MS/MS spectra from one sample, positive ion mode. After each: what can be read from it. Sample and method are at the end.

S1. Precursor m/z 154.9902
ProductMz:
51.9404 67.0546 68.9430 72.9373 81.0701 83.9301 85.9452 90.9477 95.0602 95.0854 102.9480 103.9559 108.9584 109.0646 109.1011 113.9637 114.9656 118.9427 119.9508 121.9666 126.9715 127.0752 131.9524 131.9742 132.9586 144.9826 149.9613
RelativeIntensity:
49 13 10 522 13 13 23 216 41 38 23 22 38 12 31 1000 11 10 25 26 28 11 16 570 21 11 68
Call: Likely inorganic or metal-containing ion. tR 0.2 min.

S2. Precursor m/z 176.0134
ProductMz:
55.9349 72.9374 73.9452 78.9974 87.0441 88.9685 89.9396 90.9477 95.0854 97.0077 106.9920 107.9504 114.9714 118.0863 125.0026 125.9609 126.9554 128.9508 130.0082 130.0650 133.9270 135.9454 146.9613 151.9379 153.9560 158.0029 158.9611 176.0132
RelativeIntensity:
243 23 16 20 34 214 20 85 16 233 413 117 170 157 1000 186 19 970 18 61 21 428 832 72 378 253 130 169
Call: Likely inorganic or metal-containing ion. This scan alone may not settle the call. tR 0.2 min.

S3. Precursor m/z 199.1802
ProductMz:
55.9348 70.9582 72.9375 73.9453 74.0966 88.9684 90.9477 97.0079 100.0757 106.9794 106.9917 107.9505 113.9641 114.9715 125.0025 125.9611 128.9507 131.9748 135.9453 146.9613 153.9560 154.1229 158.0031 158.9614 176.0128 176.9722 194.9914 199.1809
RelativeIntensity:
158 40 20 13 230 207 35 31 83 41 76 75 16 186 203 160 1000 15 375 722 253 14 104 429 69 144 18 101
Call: Tentative composition C11H23N2O+. This scan alone may not settle the call. Some main peaks are unassigned, so the spectrum may be mixed. tR 0.2 min.

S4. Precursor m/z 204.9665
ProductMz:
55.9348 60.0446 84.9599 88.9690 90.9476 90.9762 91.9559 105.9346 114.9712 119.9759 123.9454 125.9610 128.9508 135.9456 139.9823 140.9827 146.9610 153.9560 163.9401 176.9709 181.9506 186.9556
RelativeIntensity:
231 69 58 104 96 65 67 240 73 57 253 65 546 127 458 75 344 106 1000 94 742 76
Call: Likely inorganic or metal-containing ion. tR 0.2 min.

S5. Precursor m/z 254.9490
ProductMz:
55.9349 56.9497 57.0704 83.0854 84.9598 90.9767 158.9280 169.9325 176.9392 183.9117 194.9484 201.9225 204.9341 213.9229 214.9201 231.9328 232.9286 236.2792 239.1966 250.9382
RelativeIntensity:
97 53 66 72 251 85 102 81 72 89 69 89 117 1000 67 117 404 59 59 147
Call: Likely inorganic or metal-containing ion. tR 0.2 min.

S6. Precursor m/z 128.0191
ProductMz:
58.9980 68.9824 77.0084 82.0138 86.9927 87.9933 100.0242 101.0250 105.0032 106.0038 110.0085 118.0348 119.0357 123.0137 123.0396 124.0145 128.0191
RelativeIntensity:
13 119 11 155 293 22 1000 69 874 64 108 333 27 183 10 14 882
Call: Reads as magnesium adduct ion (MgC3H6NO3+). tR 0.2 min.

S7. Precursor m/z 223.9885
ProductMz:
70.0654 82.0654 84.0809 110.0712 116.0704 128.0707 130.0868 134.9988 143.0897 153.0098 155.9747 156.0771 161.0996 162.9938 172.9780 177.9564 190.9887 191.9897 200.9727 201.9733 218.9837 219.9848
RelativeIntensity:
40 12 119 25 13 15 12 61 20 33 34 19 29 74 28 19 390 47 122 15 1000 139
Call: Likely metal adduct ion. tR 0.2 min.

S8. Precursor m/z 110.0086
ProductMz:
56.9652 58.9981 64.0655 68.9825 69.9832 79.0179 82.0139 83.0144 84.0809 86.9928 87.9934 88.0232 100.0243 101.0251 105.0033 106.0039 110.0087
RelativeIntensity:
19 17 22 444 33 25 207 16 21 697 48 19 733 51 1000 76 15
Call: Reads as magnesium adduct ion (MgC3H4NO2+). tR 0.2 min.

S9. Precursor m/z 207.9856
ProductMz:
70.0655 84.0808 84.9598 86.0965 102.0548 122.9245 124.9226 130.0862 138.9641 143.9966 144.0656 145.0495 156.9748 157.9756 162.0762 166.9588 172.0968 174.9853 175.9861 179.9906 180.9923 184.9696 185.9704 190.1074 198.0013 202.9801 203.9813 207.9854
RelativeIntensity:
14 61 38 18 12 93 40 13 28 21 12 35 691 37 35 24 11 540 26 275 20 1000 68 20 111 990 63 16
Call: Likely inorganic or metal-containing ion. tR 0.2 min.

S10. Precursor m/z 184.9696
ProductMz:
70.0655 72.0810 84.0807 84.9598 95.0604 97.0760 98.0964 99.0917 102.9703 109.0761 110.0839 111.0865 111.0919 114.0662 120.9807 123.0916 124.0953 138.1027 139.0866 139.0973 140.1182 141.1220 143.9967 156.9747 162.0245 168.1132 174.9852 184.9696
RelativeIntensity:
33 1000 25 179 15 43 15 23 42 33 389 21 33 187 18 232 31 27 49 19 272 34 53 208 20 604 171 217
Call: Mass differences fit CO to 156.9747. tR 0.2 min.

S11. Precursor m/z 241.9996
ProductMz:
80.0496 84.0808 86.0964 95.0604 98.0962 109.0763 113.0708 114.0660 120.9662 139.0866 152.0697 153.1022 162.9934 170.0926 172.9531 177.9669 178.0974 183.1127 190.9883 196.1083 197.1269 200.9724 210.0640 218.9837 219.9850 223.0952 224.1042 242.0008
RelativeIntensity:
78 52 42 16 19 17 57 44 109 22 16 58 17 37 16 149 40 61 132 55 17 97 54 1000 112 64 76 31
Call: Likely inorganic or metal-containing ion. tR 0.2 min.

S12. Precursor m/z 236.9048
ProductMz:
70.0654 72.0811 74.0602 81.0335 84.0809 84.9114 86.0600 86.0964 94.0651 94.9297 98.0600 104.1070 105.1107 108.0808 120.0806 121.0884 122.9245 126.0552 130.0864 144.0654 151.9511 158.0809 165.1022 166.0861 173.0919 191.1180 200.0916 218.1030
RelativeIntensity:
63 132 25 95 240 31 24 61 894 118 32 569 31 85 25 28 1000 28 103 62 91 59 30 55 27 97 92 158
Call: No confident match or formula. tR 0.3 min.

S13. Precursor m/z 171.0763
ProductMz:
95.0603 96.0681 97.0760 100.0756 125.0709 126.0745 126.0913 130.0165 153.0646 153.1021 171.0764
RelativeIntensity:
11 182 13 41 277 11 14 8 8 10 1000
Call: [M+H]+ of C7H10N2O3; best candidate, uncertain: 1-methyl-5-imidazolelactic acid, Cn1cncc1CC(O)C(=O)O. tR 0.3 min.
Chance of each structure for C7H10N2O3 [M+H]+: 1-methyl-5-imidazolelactic acid, Cn1cncc1CC(O)C(=O)O, p=0.64; not listed, p=0.36
Peak assignments: 97.0760: C5H9N2+; 100.0756: C5H10NO+; 125.0709: C6H9N2O+; 171.0764: precursor

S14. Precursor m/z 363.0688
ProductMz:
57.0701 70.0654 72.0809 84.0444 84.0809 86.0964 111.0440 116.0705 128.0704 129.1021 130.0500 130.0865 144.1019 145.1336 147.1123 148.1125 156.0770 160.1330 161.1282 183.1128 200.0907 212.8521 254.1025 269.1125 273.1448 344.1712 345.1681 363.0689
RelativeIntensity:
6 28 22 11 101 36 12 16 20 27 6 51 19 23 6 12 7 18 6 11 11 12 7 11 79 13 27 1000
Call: By mass alone: 148.1125 C10H14N+, 147.1123 C6H15N2O2+, 145.1336 C7H17N2O+, 144.1019 C7H14NO2+, 130.0865 C6H12NO2+, 130.0500 C5H8NO3+, 116.0705 C5H10NO2+, 111.0440 C6H7O2+, 86.0964 C5H12N+, 84.0809 C5H10N+, 84.0444 C4H6NO+, 72.0809 C4H10N+, 70.0654 C4H8N+, 57.0701 C4H9+. tR 0.3 min.

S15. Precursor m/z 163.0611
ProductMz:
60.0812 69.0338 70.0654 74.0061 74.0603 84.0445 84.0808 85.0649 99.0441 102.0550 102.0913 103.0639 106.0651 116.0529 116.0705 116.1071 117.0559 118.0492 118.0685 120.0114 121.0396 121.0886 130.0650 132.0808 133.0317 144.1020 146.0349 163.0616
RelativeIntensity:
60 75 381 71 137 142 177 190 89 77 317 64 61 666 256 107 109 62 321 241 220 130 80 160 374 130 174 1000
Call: Tentative composition C7H7N4O+. The call may need more than this one scan. Some main peaks are unassigned, so the spectrum may be mixed. tR 0.3 min.

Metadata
Organism or sample type: Homo sapiens
Mass spectrometer: Q Exactive
Method: C18 RP UHPLC positive, Q Exactive
Material: stool
Treatment: stored dry (no buffer)
Project: Neurogerm Core buffer-stored samples.
Repository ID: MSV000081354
